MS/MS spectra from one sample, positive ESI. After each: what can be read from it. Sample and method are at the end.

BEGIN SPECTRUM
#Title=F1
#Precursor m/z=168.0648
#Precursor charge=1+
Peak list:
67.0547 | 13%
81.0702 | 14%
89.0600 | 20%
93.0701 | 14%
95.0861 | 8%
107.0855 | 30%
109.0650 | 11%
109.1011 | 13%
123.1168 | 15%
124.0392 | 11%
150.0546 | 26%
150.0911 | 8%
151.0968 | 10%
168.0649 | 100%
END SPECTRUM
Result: Ion formula probably C8H10NO3+. Retention 1.6 min.

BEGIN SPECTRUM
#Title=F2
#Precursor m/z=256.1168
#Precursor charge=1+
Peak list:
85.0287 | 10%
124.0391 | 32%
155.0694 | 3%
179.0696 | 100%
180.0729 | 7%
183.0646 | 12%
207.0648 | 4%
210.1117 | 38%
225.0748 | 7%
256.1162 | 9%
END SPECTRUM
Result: Tentatively CNC(Cc1cc(OC)c(O)c(OC)c1)C(=O)O (C12H17NO5, [M+H]+). Class: Carboxylic acids and derivatives. Estimated probability 0.64. Retention 1.6 min.
Peak formulas, by exact mass: m/z 85.0287 C4H5O2+ | m/z 124.0391 C6H6NO2+ | m/z 179.0696 C10H11O3+ (C2H7NO2 lost) | m/z 183.0646 C9H11O4+ (C3H7NO lost) | m/z 207.0648 C11H11O4+ (CH7NO lost) | m/z 210.1117 C11H16NO3+ (CH2O2 lost) | m/z 225.0748 C11H13O5+ (CH5N lost) | m/z 256.1162 C12H18NO5+ precursor
Chance of each structure for C12H17NO5 [M+H]+: CNC(Cc1cc(OC)c(O)c(OC)c1)C(=O)O 64% | none of these 36%

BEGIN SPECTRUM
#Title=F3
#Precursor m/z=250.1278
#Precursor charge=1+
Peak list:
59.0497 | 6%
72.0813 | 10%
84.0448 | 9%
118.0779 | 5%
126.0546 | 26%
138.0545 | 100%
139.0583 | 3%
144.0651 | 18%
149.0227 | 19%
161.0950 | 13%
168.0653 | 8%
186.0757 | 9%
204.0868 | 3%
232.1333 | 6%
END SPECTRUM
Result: Tentatively CCOC1OC(CO)C(O)C(O)C1NC(C)=O (C10H19NO6, [M+H]+). Class: Organooxygen compounds. Estimated probability 0.63. Retention 1.7 min.
Peak formulas, by exact mass: m/z 59.0497 C3H7O+ | m/z 72.0813 C4H10N+ | m/z 84.0448 C4H6NO+ | m/z 126.0546 C6H8NO2+ | m/z 138.0545 C7H8NO2+ | m/z 144.0651 C6H10NO3+ | m/z 168.0653 C8H10NO3+ (C2H10O3 lost) | m/z 186.0757 C8H12NO4+ (C2H8O2 lost)
Chance of each structure for C10H19NO6 [M+H]+: CCOC1OC(CO)C(O)C(O)C1NC(C)=O 63% | none of these 37%

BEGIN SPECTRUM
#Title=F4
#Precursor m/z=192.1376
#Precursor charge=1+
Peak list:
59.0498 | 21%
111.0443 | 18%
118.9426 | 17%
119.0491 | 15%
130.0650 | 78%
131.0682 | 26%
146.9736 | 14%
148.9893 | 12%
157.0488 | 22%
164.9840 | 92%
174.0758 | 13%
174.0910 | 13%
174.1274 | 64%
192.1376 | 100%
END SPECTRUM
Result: Likely formula C12H17NO ([M+H]+, ion C12H18NO+). Retention 1.7 min.

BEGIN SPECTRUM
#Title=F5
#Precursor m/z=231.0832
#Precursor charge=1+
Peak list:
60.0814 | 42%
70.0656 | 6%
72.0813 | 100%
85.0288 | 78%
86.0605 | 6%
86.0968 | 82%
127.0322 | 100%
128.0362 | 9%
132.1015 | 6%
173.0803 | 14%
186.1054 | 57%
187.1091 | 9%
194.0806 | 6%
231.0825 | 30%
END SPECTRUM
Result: Unassigned. Retention 1.7 min.

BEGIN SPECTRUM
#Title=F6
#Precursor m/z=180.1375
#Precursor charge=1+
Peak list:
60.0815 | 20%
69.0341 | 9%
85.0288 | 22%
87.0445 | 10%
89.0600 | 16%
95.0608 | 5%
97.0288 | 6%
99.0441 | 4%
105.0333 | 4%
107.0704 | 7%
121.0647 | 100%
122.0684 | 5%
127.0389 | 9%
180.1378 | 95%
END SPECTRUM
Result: Composition C11H18NO+; not identified further. A better scan would help confirm this. Estimated probability 0.98. Retention 1.5 min.
Peak formulas, by exact mass: m/z 60.0815 C3H10N+ | m/z 69.0341 C4H5O+ | m/z 121.0647 C8H9O+ (C3H9N lost) | m/z 180.1378 C11H18NO+ precursor
Chance of each structure for C11H18NO [M]+: benzyl-(2-hydroxyethyl)-dimethylazanium, C[N+](C)(CCO)Cc1ccccc1 17% | none of these 83%

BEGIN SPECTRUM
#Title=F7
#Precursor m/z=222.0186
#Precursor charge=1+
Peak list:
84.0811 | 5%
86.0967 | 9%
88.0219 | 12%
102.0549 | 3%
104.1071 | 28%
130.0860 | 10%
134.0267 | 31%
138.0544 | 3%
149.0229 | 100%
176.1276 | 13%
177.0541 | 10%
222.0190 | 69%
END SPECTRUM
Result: Ion formula probably C5H13KNO4S+. Another ion of the same compound would help confirm this. Much of the strong signal is not assigned to this ion. Retention 1.5 min.

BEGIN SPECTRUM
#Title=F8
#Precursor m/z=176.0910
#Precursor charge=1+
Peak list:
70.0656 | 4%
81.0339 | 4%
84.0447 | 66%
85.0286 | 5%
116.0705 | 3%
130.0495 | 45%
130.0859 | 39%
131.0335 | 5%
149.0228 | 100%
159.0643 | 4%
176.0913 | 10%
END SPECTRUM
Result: Composition C7H14NO4+; not identified further. Class: Carboxylic acids and derivatives. Estimated probability 1.00. Retention 1.6 min.
Peak formulas, by exact mass: m/z 70.0656 C4H8N+ | m/z 81.0339 C5H5O+ (C2H9NO3 lost) | m/z 84.0447 C4H6NO+ (C3H8O3 lost) | m/z 85.0286 C4H5O2+ (C3H9NO2 lost) | m/z 130.0495 C5H8NO3+ (C2H6O lost) | m/z 130.0859 C6H12NO2+ (CH2O2 lost) | m/z 131.0335 C5H7O4+ (C2H7N lost) | m/z 176.0913 C7H14NO4+ precursor

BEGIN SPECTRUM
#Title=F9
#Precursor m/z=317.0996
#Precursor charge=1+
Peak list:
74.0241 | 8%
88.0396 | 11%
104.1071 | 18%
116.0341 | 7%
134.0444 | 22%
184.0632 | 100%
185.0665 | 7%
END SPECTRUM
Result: Small ions: 116.0341 C4H6NO3+, 104.1071 C5H14NO+, 88.0396 C3H6NO2+, 74.0241 C2H4NO2+. Possible markers: 104.1071 (choline). Retention 1.6 min.

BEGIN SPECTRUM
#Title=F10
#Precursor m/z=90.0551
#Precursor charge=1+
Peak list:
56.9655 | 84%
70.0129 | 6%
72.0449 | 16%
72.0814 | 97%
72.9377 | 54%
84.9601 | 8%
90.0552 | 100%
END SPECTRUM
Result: Likely formula C3H7NO2 ([M+H]+, ion C3H8NO2+). Much of the strong signal is not assigned to this ion. Retention 1.5 min.

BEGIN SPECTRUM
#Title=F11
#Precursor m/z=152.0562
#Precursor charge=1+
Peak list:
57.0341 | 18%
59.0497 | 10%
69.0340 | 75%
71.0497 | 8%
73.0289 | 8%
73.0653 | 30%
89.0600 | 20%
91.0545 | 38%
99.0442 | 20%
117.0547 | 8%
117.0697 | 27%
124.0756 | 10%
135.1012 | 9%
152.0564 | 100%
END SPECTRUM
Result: Ion formula probably C5H6N5O+. Retention 1.6 min.

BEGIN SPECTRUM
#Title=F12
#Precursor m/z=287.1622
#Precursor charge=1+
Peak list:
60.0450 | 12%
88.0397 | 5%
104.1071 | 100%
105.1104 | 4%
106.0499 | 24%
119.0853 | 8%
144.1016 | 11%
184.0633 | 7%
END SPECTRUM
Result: Small ions: 119.0853 C9H11+, 106.0499 C3H8NO3+, 104.1071 C5H14NO+, 60.0450 C2H6NO+. Possible markers: 104.1071 (choline). Retention 1.5 min.

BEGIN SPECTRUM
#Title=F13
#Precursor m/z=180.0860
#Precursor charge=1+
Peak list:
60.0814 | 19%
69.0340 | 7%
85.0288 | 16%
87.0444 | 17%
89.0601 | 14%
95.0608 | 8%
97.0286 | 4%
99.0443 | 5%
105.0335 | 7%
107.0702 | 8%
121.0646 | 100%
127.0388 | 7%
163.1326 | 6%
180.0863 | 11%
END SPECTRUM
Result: Composition C6H14NO5+; not identified further. Retention 1.5 min.

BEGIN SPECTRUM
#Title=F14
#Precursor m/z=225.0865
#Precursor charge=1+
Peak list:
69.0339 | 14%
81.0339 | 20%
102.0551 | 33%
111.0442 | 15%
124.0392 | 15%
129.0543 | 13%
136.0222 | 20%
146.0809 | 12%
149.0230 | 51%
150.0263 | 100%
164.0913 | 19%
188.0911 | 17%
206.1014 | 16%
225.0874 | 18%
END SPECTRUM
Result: Composition C10H13N2O4+; not identified further. A better scan would help confirm this. Retention 1.6 min.

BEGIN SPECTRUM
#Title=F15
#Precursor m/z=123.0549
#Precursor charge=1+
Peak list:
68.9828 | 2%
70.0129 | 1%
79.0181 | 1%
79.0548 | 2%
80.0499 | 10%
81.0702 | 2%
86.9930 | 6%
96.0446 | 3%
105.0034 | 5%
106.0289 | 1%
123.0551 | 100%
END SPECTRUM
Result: [M+H]+ of C6H6N2O, probably Nicotinamide, NC(=O)c1cccnc1. Retention 1.5 min.

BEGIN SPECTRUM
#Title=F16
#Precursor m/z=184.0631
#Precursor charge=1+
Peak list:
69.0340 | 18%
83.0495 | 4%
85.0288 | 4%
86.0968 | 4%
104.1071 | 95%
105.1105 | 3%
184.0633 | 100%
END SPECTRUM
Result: Ion formula probably C5H14NO4S+. Class: Organic sulfuric acids and derivatives. Estimated probability 0.83. Retention 1.5 min.
Peak formulas, by exact mass: m/z 69.0340 C4H5O+ | m/z 83.0495 C5H7O+ | m/z 85.0288 C4H5O2+ (CH9NO2S lost) | m/z 86.0968 C5H12N+ (H2O4S lost) | m/z 104.1071 C5H14NO+ (SO3 lost) | m/z 184.0633 C5H14NO4S+ precursor

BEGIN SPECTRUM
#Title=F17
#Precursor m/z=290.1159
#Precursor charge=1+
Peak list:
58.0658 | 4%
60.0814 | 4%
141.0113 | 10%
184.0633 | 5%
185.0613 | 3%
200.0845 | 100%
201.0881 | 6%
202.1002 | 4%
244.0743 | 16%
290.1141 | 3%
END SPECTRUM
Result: Formula candidates: C11H20N3O4S+ 0.73. If right, neutral C11H19N3O4S, [M+H]+. Assuming C11H20N3O4S+: assigned ions: 244.0743 C9H14N3O3S+, 200.0845 C8H14N3OS+, 184.0633 C5H14NO4S+, 141.0113 C5H5N2OS+. Mass differences fit C2H6O to 244.0743. Retention 1.6 min.

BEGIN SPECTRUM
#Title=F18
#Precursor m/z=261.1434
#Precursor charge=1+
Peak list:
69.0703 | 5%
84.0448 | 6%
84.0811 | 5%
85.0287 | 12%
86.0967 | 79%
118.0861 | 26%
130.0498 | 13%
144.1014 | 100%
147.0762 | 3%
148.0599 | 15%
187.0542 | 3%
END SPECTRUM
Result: [M+H]+ of C11H20N2O5; a weak lead is Leu-Glu, CC(C)CC(N)C(=O)NC(CCC(=O)O)C(=O)O or something close to it. Class: Carboxylic acids and derivatives. Estimated probability 0.59. Retention 1.5 min.
Peak formulas, by exact mass: m/z 69.0703 C5H9+ | m/z 84.0448 C4H6NO+ | m/z 84.0811 C5H10N+ | m/z 85.0287 C4H5O2+ | m/z 86.0967 C5H12N+ | m/z 118.0861 C5H12NO2+ | m/z 130.0498 C5H8NO3+ | m/z 144.1014 C7H14NO2+ | m/z 148.0599 C5H10NO4+

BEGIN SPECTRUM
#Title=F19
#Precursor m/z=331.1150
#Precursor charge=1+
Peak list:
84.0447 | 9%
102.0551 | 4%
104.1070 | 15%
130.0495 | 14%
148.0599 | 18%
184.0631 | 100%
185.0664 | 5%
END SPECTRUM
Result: Small ions: 130.0495 C5H8NO3+, 104.1070 C5H14NO+, 84.0447 C4H6NO+. Retention 1.5 min.

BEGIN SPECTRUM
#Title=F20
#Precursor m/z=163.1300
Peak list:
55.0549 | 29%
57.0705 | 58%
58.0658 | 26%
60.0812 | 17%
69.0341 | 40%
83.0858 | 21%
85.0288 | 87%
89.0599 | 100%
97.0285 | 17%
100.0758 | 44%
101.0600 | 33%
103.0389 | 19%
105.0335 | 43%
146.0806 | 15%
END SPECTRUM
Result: Small ions: 89.0599 C4H9O2+. Possible markers: 89.0599 (polyethylene glycol unit). Retention 1.6 min.

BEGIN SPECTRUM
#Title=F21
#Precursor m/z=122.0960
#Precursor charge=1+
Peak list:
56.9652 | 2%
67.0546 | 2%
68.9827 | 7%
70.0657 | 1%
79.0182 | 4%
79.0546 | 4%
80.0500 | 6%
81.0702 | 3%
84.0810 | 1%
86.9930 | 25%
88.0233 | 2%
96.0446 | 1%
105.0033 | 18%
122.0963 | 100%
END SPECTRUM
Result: Composition C8H12N+; not identified further. A better scan would help confirm this. Retention 1.4 min.

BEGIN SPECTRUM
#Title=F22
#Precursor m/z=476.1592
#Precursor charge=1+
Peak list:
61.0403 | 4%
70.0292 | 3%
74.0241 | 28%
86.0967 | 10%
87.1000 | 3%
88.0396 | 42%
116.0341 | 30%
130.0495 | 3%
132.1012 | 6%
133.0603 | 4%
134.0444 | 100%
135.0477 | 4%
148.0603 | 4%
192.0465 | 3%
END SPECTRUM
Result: Small ions: 116.0341 C4H6NO3+, 88.0396 C3H6NO2+, 86.0967 C5H12N+, 74.0241 C2H4NO2+. Retention 1.6 min.

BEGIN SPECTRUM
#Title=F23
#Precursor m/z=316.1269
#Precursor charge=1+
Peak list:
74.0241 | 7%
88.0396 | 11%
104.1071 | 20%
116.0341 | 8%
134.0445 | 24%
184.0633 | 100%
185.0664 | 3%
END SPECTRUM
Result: Formula candidates: C16H18N3O4+ 0.15. Small ions: 116.0341 C4H6NO3+, 104.1071 C5H14NO+, 88.0396 C3H6NO2+, 74.0241 C2H4NO2+. Possible markers: 104.1071 (choline). Retention 1.6 min.

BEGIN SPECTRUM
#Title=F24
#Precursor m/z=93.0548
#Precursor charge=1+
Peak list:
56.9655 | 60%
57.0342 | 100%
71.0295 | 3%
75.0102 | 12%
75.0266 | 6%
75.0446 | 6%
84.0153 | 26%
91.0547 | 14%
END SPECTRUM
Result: Composition C3H9O3+; not identified further. Another ion of the same compound would help confirm this. Much of the strong signal is not assigned to this ion. Retention 1.5 min.

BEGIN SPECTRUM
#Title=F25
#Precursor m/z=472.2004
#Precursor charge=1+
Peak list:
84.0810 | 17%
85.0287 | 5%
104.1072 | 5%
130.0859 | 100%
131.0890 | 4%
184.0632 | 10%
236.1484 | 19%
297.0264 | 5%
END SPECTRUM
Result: Likely formula C18H33NO13 ([M+H]+, ion C18H34NO13+). Estimated probability 0.84. Retention 1.5 min.
Peak formulas, by exact mass: m/z 84.0810 C5H10N+ | m/z 85.0287 C4H5O2+ | m/z 104.1072 C5H14NO+ | m/z 130.0859 C6H12NO2+ | m/z 236.1484 C10H22NO5+

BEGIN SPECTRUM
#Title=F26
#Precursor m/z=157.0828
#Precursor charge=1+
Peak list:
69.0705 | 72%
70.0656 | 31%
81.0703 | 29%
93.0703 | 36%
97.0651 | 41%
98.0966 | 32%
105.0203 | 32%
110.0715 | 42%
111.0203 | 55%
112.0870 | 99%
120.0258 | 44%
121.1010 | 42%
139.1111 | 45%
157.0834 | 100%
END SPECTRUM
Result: No annotation. Retention 1.6 min.

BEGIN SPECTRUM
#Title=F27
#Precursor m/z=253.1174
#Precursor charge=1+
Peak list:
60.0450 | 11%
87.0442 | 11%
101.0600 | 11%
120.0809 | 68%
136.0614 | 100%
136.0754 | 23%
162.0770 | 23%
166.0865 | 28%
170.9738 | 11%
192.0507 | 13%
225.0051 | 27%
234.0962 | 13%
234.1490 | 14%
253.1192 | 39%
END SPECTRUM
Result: Ion formula probably C12H17N2O4+. Retention 1.7 min.

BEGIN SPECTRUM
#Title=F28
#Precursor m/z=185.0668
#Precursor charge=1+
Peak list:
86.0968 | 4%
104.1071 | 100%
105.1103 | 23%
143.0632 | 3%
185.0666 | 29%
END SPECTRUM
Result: [M+H]+ of C5H13NO4S, probably choline sulfate, C[N+](C)(C)CCOS(=O)(=O)[O-]. Class: Organic sulfuric acids and derivatives. The selected precursor is its M+1 isotope peak. Estimated probability 0.78. Retention 1.6 min.

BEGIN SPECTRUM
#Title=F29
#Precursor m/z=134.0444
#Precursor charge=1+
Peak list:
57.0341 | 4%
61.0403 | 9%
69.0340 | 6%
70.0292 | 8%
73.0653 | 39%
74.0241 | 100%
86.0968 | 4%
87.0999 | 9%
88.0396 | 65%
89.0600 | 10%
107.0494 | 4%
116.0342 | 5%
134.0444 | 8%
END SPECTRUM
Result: [M+H]+ of C4H7NO4, probably Aspartic acid, NC(CC(=O)O)C(=O)O. Class: Carboxylic acids and derivatives. Estimated probability 0.81. Retention 1.7 min.
Peak formulas, by exact mass: m/z 70.0292 C3H4NO+ (CH2O2 + H2O lost) | m/z 74.0241 C2H4NO2+ (C2H4O2 lost) | m/z 88.0396 C3H6NO2+ (CH2O2 lost) | m/z 116.0342 C4H6NO3+ (H2O lost) | m/z 134.0444 C4H8NO4+ precursor
Chance of each structure for C4H7NO4 [M+H]+: Aspartic acid, NC(CC(=O)O)C(=O)O 81% | none of these 19%

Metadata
Organisms in the study include: Bacteria, Fungi
Mass spectrometer: Q Exactive Plus
Study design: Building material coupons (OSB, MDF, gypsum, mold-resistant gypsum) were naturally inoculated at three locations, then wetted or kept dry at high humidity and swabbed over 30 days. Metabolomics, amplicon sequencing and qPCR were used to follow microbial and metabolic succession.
Setting: high humidity chamber (94% relative humidity)
Material: building material coupon swab
Study: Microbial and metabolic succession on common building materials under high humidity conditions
